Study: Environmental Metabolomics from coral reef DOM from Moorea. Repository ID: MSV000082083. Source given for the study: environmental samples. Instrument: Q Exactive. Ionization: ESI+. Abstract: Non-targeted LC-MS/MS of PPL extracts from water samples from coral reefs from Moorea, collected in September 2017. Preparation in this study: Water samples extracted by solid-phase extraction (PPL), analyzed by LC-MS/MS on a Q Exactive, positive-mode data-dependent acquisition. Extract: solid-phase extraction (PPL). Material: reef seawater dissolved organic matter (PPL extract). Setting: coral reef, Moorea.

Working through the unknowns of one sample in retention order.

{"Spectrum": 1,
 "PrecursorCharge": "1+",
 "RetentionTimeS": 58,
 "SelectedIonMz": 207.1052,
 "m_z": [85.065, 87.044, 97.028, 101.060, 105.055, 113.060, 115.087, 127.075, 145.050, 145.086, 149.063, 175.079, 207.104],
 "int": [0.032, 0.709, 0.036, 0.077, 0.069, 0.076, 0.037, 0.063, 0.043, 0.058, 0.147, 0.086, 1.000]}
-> Ranked ion formulas (unconfirmed): C9H19O3S+ (score 0.79, explains 82%). The first would be C9H18O3S as [M+H]+. Under C9H19O3S+: peaks explained: 175.079 C8H15O2S+, 149.063 C6H13O2S+, 145.086 C7H13O3+, 127.075 C7H11O2+, 113.060 C6H9O2+, 105.055 C4H9O3+, 101.060 C5H9O2+, 97.028 C5H5O2+, 87.044 C4H7O2+, 85.065 C5H9O+. Losses from the precursor: CH4O to 175.079.

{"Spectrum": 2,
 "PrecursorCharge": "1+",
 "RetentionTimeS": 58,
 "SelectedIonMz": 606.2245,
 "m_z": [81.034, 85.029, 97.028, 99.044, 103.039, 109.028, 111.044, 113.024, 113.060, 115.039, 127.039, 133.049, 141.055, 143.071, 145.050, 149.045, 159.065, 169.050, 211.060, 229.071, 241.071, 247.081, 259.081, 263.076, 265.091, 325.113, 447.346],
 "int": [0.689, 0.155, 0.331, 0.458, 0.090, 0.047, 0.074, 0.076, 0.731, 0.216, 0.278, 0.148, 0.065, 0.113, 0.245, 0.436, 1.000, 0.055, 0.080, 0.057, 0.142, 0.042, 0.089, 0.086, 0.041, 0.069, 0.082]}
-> Likely formula C22H36O18 ([M+NH4]+, ion C22H40NO18+). Confidence 0.87.
Annotated peaks: m/z 325.113 C12H21O10+; m/z 265.091 C10H17O8+; m/z 263.076 C10H15O8+; m/z 259.081 C11H15O7+; m/z 247.081 C10H15O7+; m/z 241.071 C11H13O6+; m/z 229.071 C10H13O6+; m/z 211.060 C10H11O5+; m/z 169.050 C8H9O4+; m/z 159.065 C7H11O4+; m/z 149.045 C5H9O5+; m/z 145.050 C6H9O4+; m/z 143.071 C7H11O3+; m/z 141.055 C7H9O3+; m/z 133.049 C5H9O4+; m/z 127.039 C6H7O3+; m/z 115.039 C5H7O3+; m/z 113.060 C6H9O2+; m/z 113.024 C5H5O3+; m/z 111.044 C6H7O2+; m/z 109.028 C6H5O2+; m/z 103.039 C4H7O3+; m/z 99.044 C5H7O2+; m/z 97.028 C5H5O2+; m/z 85.029 C4H5O2+; m/z 81.034 C5H5O+

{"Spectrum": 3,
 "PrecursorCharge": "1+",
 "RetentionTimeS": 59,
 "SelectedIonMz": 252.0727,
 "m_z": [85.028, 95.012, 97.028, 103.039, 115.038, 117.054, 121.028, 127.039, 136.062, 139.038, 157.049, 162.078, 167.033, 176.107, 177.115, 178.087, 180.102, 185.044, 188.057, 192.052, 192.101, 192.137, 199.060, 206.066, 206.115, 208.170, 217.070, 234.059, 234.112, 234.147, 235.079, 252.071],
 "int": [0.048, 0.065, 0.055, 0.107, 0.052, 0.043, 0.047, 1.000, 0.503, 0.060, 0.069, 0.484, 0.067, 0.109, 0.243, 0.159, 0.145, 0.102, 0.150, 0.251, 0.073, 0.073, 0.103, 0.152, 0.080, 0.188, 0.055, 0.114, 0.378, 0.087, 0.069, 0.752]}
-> [M+H]+ of C9H9N5O4; best candidate, uncertain: 2-(9H-purin-6-ylamino)butanedioic acid, O=C(O)CC(Nc1ncnc2[nH]cnc12)C(=O)O. Confidence 0.52.
Annotated peaks: m/z 252.071 C9H10N5O4+ (precursor); m/z 199.060 C7H9N3O4+•; m/z 192.052 C7H6N5O2+ (C2H4O2 lost); m/z 188.057 C8H6N5O+ (CH2O2 + H2O lost); m/z 162.078 C7H8N5+ (C2H2O4 lost); m/z 136.062 C5H6N5+; m/z 127.039 C6H7O3+; m/z 115.038 C5H7O3+; m/z 103.039 C4H7O3+; m/z 97.028 C5H5O2+; m/z 95.012 C5H3O2+; m/z 85.028 C4H5O2+
Ranked candidates for C9H9N5O4 [M+H]+: 2-(9H-purin-6-ylamino)butanedioic acid, O=C(O)CC(Nc1ncnc2[nH]cnc12)C(=O)O (0.52); something else (0.48)

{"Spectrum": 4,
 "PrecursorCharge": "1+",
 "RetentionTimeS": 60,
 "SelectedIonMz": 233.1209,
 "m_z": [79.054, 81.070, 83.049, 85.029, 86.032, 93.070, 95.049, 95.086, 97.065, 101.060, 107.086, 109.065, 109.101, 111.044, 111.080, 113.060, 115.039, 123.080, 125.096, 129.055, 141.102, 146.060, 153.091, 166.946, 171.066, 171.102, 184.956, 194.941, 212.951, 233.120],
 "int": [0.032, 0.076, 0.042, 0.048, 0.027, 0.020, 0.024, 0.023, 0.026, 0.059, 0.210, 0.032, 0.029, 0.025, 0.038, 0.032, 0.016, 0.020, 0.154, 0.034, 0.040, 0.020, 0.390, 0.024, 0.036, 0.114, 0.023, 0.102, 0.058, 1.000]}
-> Ranked ion formulas (unconfirmed): C11H21O3S+ (score 0.40, explains 72%). Low-mass fragments fit 129.055 C6H9O3+, 125.096 C8H13O+, 113.060 C6H9O2+, 111.080 C7H11O+, 109.101 C8H13+, 101.060 C5H9O2+, 97.065 C6H9O+, 95.086 C7H11+, 85.029 C4H5O2+, 83.049 C5H7O+, 81.070 C6H9+.

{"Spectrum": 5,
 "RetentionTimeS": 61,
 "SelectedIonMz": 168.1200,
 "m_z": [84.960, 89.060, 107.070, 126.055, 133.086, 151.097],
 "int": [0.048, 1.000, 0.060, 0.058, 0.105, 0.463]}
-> No annotation.

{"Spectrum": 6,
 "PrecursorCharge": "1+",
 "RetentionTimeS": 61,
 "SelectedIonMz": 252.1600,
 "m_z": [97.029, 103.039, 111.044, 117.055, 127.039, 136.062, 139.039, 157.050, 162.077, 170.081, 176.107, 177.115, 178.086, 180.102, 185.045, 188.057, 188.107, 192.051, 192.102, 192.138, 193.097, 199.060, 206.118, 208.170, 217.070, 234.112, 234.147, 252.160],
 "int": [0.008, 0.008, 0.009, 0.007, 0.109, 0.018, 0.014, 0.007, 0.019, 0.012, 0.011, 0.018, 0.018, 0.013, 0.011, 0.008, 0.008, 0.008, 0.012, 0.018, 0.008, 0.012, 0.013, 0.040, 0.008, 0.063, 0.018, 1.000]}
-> Best ion formula, uncertain: C14H22NO3+. A better scan would help confirm this. Confidence 0.88.
Annotated peaks: m/z 252.160 C14H22NO3+ (precursor); m/z 208.170 C13H22NO+ (CO2 lost); m/z 206.118 C12H16NO2+ (C2H6O lost); m/z 192.138 C12H18NO+ (C2H4O2 lost); m/z 192.102 C11H14NO2+ (C3H8O lost); m/z 188.107 C12H14NO+ (C2H8O2 lost); m/z 180.102 C10H14NO2+ (C4H8O lost); m/z 178.086 C10H12NO2+ (C4H10O lost); m/z 176.107 C11H14NO+ (C3H8O2 lost); m/z 170.081 C8H12NO3+ (C6H10 lost); m/z 139.039 C7H7O3+; m/z 127.039 C6H7O3+; m/z 117.055 C5H9O3+; m/z 111.044 C6H7O2+; m/z 103.039 C4H7O3+; m/z 97.029 C5H5O2+

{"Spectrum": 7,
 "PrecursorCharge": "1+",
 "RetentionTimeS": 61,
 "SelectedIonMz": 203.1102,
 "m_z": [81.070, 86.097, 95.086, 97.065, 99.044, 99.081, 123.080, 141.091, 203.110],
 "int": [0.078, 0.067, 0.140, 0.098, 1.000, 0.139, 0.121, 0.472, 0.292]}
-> Best ion formula, uncertain: C10H19O2S+. Confidence 0.82.
Annotated peaks: m/z 203.110 C10H19O2S+ (precursor); m/z 141.091 C8H13O2+ (C2H6S lost); m/z 123.080 C8H11O+ (C2H8OS lost); m/z 99.081 C6H11O+; m/z 99.044 C5H7O2+; m/z 97.065 C6H9O+; m/z 95.086 C7H11+; m/z 81.070 C6H9+

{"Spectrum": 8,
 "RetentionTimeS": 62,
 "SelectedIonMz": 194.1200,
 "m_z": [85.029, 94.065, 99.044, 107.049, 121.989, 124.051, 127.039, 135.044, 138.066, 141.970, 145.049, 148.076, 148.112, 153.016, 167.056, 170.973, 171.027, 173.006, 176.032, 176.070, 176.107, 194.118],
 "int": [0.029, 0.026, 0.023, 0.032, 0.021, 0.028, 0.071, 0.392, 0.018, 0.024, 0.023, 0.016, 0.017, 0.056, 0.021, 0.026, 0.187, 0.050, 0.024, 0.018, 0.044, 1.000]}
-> Likely formula C11H15NO2 ([M+H]+, ion C11H16NO2+). Confidence 0.83.
Annotated peaks: m/z 194.118 C11H16NO2+ (precursor); m/z 176.107 C11H14NO+ (H2O lost); m/z 148.112 C10H14N+ (CH2O2 lost); m/z 148.076 C9H10NO+ (C2H6O lost); m/z 135.044 C8H7O2+ (C3H9N lost); m/z 107.049 C7H7O+ (C4H9NO lost); m/z 99.044 C5H7O2+ (C6H9N lost); m/z 94.065 C6H8N+; m/z 85.029 C4H5O2+

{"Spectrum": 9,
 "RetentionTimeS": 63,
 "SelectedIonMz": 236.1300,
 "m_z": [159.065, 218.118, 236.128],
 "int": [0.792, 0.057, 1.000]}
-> Best ion formula, uncertain: C13H18NO3+.

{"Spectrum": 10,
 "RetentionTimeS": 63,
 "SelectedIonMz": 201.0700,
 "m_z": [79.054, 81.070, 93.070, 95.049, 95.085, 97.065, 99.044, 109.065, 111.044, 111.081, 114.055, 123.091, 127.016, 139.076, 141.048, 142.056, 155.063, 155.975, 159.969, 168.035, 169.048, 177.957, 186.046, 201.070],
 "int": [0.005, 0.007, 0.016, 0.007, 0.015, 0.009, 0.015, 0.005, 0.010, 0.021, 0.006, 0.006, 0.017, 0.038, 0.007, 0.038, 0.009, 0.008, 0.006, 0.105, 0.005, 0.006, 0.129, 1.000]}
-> Likely formula C8H12N2O2S ([M+H]+, ion C8H13N2O2S+). Confidence 0.84.
Annotated peaks: m/z 201.070 C8H13N2O2S+ (precursor); m/z 186.046 C7H10N2O2S+•; m/z 168.035 C7H8N2OS+•; m/z 155.063 C7H11N2S+ (CH2O2 lost); m/z 141.048 C6H9N2S+ (C2H4O2 lost); m/z 139.076 C8H11O2+ (H2N2S lost); m/z 123.091 C7H11N2+ (CH2O2S lost); m/z 114.055 C5H8NO2+ (C3H5NS lost); m/z 111.081 C7H11O+ (CH2N2OS lost); m/z 111.044 C6H7O2+ (C2H6N2S lost); m/z 109.065 C7H9O+ (CH4N2OS lost); m/z 99.044 C5H7O2+; m/z 97.065 C6H9O+; m/z 95.085 C7H11+; m/z 95.049 C6H7O+; m/z 93.070 C7H9+; m/z 81.070 C6H9+; m/z 79.054 C6H7+

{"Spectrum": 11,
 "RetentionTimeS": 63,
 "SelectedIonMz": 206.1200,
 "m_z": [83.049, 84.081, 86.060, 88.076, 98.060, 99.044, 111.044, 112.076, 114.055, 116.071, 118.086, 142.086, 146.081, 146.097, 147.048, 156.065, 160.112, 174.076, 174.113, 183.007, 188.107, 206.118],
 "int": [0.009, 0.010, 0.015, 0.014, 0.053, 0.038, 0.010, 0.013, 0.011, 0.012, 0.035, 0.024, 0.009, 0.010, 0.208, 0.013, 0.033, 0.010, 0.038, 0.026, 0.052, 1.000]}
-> Likely formula C12H15NO2 ([M+H]+, ion C12H16NO2+).

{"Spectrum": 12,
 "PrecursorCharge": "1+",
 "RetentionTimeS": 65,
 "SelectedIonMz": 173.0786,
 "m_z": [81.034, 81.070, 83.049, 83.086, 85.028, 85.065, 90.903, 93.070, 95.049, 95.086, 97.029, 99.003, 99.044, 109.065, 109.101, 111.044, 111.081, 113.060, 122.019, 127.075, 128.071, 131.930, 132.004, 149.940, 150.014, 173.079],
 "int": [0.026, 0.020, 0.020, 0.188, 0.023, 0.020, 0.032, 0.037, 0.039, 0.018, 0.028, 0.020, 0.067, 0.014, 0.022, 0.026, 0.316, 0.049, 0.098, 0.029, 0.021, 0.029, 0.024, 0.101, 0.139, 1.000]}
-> Best ion formula, uncertain: C6H14NaO4+. A better scan would help confirm this.

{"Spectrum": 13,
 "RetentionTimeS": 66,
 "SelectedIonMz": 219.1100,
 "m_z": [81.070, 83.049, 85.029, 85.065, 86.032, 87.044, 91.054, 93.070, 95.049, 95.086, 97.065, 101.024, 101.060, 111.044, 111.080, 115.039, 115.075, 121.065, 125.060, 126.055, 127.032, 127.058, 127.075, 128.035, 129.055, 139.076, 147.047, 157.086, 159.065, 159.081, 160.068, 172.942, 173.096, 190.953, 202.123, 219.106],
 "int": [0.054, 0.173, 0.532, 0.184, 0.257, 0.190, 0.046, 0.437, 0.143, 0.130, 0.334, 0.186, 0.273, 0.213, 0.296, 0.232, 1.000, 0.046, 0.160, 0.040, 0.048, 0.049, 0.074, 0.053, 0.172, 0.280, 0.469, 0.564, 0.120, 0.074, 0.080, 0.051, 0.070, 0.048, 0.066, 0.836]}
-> Low-mass fragments fit 159.065 C7H11O4+, 157.086 C8H13O3+, 139.076 C8H11O2+, 127.075 C7H11O2+, 125.060 C7H9O2+, 115.075 C6H11O2+, 111.080 C7H11O+, 111.044 C6H7O2+, 101.060 C5H9O2+, 97.065 C6H9O+, 95.086 C7H11+, 95.049 C6H7O+, 93.070 C7H9+, 87.044 C4H7O2+, 85.065 C5H9O+, 85.029 C4H5O2+, 83.049 C5H7O+, 81.070 C6H9+.

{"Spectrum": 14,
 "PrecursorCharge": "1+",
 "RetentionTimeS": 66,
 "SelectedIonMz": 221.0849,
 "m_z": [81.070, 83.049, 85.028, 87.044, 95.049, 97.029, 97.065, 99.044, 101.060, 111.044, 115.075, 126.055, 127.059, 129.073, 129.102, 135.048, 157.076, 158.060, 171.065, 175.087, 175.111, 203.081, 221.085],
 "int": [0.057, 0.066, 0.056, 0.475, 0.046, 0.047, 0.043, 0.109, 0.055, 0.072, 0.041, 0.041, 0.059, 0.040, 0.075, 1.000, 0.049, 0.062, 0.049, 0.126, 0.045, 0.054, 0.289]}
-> Best ion formula, uncertain: C9H17O4S+. A better scan would help confirm this. Confidence 0.67.
Annotated peaks: m/z 221.085 C9H17O4S+ (precursor); m/z 171.065 C8H11O4+ (CH6S lost); m/z 135.048 C5H11O2S+ (C4H6O2 lost); m/z 129.073 C7H13S+ (C2H4O4 lost); m/z 115.075 C6H11O2+; m/z 111.044 C6H7O2+; m/z 101.060 C5H9O2+; m/z 99.044 C5H7O2+; m/z 97.065 C6H9O+; m/z 97.029 C5H5O2+; m/z 95.049 C6H7O+; m/z 87.044 C4H7O2+; m/z 85.028 C4H5O2+; m/z 83.049 C5H7O+; m/z 81.070 C6H9+

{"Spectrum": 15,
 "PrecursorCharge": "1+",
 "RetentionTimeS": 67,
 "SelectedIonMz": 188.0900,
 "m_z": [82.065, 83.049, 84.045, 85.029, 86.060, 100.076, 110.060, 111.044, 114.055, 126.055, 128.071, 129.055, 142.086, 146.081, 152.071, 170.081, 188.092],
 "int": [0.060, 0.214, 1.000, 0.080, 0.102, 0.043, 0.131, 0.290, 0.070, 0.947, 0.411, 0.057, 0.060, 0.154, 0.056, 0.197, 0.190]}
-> Likely formula C8H13NO4 ([M+H]+, ion C8H14NO4+). Confidence 0.83.
Annotated peaks: m/z 188.092 C8H14NO4+ (precursor); m/z 170.081 C8H12NO3+ (H2O lost); m/z 152.071 C8H10NO2+ (2 H2O lost); m/z 146.081 C6H12NO3+ (C2H2O lost); m/z 142.086 C7H12NO2+ (CH2O2 lost); m/z 129.055 C6H9O3+ (C2H5NO lost); m/z 128.071 C6H10NO2+ (C2H4O2 lost); m/z 126.055 C6H8NO2+ (C2H6O2 lost); m/z 114.055 C5H8NO2+ (C3H6O2 lost); m/z 111.044 C6H7O2+ (C2H7NO2 lost); m/z 110.060 C6H8NO+ (C2H6O3 lost); m/z 100.076 C5H10NO+ (C3H4O3 lost); m/z 86.060 C4H8NO+; m/z 85.029 C4H5O2+; m/z 84.045 C4H6NO+; m/z 83.049 C5H7O+; m/z 82.065 C5H8N+

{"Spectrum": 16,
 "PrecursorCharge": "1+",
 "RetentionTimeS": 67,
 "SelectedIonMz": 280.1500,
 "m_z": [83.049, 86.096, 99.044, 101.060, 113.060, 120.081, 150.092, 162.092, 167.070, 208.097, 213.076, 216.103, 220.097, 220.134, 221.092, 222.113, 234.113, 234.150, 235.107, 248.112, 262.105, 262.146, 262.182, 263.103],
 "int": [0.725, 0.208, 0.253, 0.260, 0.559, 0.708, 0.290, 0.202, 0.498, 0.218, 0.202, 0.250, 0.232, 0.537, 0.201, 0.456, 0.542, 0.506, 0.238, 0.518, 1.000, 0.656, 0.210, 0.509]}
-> Low-mass fragments fit 150.092 C9H12NO+, 120.081 C8H10N+, 113.060 C6H9O2+, 101.060 C5H9O2+, 99.044 C5H7O2+, 86.096 C5H12N+, 83.049 C5H7O+. Possible markers: 120.081 (phenylalanine immonium), 86.096 (leucine or isoleucine immonium).
